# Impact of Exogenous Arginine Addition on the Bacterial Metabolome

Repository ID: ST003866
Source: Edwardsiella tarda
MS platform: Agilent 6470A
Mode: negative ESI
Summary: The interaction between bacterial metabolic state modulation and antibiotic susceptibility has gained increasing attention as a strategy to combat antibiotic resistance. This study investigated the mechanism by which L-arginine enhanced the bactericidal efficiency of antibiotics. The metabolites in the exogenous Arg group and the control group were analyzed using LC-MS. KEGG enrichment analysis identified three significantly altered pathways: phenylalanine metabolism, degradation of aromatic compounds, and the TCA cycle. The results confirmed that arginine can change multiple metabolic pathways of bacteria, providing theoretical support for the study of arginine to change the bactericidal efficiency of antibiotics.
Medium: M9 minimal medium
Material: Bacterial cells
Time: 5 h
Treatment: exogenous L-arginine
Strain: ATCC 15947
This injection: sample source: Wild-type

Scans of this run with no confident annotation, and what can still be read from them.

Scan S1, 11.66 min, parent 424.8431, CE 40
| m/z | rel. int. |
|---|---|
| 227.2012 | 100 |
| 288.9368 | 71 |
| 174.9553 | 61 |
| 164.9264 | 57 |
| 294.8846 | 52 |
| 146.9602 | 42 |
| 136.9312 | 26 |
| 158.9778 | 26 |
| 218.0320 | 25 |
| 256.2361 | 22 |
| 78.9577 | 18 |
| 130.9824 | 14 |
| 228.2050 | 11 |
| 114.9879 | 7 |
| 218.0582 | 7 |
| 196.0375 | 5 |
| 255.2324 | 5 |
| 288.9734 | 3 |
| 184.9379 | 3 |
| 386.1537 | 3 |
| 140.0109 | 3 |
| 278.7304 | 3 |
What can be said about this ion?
Likely inorganic or metal-containing ion. The spectrum may be mixed.

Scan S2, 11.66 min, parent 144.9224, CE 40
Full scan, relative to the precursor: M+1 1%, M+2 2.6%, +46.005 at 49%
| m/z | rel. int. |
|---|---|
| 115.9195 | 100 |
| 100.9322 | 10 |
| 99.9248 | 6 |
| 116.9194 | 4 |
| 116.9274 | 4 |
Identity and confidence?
Likely inorganic or metal-containing ion.

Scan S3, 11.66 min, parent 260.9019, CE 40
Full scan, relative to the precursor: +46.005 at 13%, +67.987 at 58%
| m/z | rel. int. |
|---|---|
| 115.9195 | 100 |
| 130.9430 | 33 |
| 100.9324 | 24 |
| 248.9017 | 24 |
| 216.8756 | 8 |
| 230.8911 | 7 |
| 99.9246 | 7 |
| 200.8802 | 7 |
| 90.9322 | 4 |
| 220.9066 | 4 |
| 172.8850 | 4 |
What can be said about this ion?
Likely inorganic or metal-containing ion.
